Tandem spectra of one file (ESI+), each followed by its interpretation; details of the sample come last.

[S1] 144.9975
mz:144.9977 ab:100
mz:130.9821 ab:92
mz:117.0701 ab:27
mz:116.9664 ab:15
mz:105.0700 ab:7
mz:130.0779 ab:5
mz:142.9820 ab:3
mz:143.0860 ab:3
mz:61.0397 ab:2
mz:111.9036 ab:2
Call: Reads as inorganic or metal-containing ion. Estimated probability 0.80. It comes off at 8.6 min.

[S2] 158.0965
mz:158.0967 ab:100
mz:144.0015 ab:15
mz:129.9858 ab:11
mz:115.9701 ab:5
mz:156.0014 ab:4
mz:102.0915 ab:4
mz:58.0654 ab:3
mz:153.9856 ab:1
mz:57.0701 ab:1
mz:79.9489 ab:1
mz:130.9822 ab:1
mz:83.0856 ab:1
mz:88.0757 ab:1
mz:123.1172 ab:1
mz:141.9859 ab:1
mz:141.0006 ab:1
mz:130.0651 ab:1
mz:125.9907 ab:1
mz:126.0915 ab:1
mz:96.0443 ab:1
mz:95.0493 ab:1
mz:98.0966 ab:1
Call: Tentative composition C11H12N+. The call may need more than this one scan. It comes off at 8.6 min.

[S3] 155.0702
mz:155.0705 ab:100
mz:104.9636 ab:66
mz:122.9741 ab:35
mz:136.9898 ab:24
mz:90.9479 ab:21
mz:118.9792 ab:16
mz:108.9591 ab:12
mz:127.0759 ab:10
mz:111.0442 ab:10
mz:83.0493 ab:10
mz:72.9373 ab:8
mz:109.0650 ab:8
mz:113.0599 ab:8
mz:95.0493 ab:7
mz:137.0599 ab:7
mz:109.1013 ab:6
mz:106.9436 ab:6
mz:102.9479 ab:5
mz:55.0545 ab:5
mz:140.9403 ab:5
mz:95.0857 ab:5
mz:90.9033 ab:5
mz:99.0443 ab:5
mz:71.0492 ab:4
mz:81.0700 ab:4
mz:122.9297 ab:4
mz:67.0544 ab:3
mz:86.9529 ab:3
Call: Tentative composition C8H11O3+. May be an in-source fragment. It comes off at 8.6 min.

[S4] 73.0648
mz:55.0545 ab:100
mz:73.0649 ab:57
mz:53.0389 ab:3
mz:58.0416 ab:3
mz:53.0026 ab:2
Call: Likely formula C4H8O ([M+H]+, ion C4H9O+). Class: Organooxygen compounds. Estimated probability 0.95. It comes off at 8.7 min.
Assigned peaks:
  55.0545: C4H7+ (loss of H2O)
  73.0649: C4H9O+ (precursor)
Ranked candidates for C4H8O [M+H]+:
  Butanone, CCC(C)=O: 0.47
  2-methylpropanal, CC(C)C=O: 0.11
  not listed: 0.42

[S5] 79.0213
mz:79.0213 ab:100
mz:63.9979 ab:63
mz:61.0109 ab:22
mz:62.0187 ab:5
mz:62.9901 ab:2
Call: C2H6OS, seen as [M+H]+; assigned to Dimethyl sulfoxide, C[S+](C)[O-]. Estimated probability 0.90. It comes off at 8.7 min.
Assigned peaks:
  61.0109: C2H5S+ (loss of H2O)
  79.0213: C2H7OS+ (precursor)
Ranked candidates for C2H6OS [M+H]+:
  Dimethyl sulfoxide, C[S+](C)[O-]: 0.90
  not listed: 0.10

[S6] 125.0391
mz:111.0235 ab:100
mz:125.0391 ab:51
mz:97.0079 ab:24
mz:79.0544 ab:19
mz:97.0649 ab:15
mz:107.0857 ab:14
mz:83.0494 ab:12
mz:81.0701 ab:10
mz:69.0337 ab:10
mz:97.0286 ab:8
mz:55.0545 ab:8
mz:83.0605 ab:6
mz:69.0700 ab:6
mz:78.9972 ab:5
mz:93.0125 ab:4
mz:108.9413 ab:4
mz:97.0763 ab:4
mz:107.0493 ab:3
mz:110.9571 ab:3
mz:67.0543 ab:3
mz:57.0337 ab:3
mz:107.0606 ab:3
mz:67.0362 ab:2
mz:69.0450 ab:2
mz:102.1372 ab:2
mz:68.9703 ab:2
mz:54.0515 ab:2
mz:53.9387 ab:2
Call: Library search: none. No confident formula. Mass differences fit C2H4 to 97.0079. It comes off at 8.7 min.

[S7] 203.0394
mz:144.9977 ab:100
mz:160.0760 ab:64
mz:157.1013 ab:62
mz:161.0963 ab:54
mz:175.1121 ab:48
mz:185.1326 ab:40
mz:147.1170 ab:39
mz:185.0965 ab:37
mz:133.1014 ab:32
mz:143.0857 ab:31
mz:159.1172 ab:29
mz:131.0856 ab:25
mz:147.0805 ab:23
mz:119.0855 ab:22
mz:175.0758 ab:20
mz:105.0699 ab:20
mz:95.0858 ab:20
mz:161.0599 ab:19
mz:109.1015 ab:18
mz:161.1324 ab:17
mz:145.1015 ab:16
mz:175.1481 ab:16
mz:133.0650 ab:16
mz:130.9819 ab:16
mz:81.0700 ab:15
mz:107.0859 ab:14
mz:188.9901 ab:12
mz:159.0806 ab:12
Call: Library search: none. No confident formula. Small ions: 107.0859 C8H11+, 95.0858 C7H11+. It comes off at 8.7 min.

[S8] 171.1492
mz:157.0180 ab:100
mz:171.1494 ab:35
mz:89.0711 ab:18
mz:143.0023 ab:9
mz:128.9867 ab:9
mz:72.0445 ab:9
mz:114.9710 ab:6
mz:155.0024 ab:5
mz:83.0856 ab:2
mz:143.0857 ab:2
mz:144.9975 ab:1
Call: Tentative composition C9H19N2O+. Some main peaks are unassigned, so the spectrum may be mixed. It comes off at 8.7 min.

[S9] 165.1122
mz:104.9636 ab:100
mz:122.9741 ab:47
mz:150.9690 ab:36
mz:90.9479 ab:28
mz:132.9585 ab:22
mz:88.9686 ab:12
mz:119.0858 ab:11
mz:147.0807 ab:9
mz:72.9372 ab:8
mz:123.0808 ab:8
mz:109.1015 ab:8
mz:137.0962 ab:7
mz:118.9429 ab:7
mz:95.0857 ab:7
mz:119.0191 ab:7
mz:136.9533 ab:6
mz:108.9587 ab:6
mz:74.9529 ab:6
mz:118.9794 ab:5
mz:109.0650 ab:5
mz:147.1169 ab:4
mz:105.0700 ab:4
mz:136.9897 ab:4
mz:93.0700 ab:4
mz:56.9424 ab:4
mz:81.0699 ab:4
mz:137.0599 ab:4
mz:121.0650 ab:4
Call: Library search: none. No confident formula. It comes off at 8.8 min.

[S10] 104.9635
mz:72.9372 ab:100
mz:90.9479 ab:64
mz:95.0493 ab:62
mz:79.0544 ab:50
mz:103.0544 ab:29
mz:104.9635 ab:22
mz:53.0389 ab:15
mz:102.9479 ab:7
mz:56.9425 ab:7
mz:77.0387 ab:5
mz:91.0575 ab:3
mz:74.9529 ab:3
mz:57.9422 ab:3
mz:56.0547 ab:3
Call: Probably not a sample metabolite as such: iron adduct ion, FeCH5O2+. Estimated probability 0.97. It comes off at 8.8 min.

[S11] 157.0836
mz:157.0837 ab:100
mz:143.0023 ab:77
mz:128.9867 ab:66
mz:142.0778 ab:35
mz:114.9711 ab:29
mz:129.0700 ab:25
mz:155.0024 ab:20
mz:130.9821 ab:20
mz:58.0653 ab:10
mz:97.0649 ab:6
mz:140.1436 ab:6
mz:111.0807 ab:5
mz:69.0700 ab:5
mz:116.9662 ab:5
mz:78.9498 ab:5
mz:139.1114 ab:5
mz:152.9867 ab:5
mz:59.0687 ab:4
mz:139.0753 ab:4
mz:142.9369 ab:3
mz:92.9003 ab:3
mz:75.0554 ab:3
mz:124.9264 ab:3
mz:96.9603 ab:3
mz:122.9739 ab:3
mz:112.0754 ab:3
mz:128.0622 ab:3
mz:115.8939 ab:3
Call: Tentative composition C6H14NaO3+. The call may need more than this one scan. It comes off at 8.8 min.

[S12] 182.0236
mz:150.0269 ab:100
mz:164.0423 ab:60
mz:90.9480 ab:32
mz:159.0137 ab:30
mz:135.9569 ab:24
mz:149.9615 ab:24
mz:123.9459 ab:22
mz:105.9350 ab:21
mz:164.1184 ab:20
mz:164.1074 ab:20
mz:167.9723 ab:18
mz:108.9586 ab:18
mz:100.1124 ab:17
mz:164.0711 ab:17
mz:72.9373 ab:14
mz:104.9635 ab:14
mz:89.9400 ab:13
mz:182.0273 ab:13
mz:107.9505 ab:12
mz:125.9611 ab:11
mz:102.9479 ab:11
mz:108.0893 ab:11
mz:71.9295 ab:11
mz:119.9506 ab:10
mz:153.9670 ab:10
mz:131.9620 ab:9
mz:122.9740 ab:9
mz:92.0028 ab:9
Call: Probably not a sample metabolite as such: iron adduct ion, FeC4H14O4+. Estimated probability 0.90. It comes off at 8.8 min.

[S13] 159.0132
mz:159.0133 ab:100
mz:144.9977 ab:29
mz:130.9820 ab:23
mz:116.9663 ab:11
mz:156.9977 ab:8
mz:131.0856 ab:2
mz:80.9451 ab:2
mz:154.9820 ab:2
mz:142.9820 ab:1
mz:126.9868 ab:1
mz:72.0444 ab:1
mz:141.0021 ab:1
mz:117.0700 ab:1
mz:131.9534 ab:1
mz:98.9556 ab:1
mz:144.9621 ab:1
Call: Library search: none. No confident formula. Mass differences fit C2H4 to 130.9820, C3H6 to 116.9663. It comes off at 8.8 min.

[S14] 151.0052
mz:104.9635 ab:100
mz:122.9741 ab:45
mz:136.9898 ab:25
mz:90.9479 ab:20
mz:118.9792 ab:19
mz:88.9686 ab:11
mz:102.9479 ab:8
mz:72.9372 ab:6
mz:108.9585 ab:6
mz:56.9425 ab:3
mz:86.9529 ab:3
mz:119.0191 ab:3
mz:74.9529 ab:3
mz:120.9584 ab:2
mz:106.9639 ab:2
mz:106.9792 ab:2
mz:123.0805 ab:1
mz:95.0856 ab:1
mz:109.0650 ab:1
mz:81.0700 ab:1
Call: Reads as inorganic or metal-containing ion. Estimated probability 0.80. It comes off at 8.8 min.

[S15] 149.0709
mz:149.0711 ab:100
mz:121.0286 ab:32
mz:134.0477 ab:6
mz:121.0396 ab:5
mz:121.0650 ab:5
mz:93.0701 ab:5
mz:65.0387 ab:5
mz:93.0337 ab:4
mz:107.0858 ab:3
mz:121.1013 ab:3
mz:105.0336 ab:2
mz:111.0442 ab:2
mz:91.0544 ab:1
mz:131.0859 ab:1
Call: Composition C8H9N2O+; not identified further. It comes off at 8.8 min.

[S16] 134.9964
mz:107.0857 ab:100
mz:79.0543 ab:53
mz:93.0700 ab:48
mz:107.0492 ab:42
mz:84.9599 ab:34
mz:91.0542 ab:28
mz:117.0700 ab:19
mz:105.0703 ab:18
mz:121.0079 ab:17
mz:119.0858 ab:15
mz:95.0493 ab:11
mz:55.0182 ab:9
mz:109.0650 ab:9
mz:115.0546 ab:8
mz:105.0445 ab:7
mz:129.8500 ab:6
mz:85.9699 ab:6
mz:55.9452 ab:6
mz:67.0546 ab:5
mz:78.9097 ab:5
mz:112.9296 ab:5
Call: Reads as inorganic or metal-containing ion. A better scan would help confirm this. Estimated probability 0.78. It comes off at 8.8 min.

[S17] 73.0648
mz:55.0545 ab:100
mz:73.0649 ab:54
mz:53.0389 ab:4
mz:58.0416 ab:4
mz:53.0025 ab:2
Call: Likely formula C4H8O ([M+H]+, ion C4H9O+). Estimated probability 0.95. It comes off at 8.8 min.
Assigned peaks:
  55.0545: C4H7+ (loss of H2O)
  73.0649: C4H9O+ (precursor)
Ranked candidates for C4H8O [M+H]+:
  Butanone, CCC(C)=O: 0.47
  2-methylpropanal, CC(C)C=O: 0.11
  not listed: 0.42

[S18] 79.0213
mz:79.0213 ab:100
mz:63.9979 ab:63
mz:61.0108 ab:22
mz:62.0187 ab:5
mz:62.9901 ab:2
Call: C2H6OS, seen as [M+H]+; assigned to Dimethyl sulfoxide, C[S+](C)[O-]. Estimated probability 0.90. It comes off at 8.9 min.
Assigned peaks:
  61.0108: C2H5S+ (loss of H2O)
  79.0213: C2H7OS+ (precursor)
Ranked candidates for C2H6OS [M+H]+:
  Dimethyl sulfoxide, C[S+](C)[O-]: 0.90
  not listed: 0.10

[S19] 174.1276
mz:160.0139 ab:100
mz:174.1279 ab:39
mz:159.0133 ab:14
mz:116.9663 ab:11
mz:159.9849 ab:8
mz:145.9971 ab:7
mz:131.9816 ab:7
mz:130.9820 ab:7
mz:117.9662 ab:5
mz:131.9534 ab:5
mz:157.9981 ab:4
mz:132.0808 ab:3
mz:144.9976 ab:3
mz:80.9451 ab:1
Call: Tentative composition C12H16N+. The call may need more than this one scan. Some main peaks are unassigned, so the spectrum may be mixed. It comes off at 8.9 min.

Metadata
Mass spectrometer: Q Exactive HF
This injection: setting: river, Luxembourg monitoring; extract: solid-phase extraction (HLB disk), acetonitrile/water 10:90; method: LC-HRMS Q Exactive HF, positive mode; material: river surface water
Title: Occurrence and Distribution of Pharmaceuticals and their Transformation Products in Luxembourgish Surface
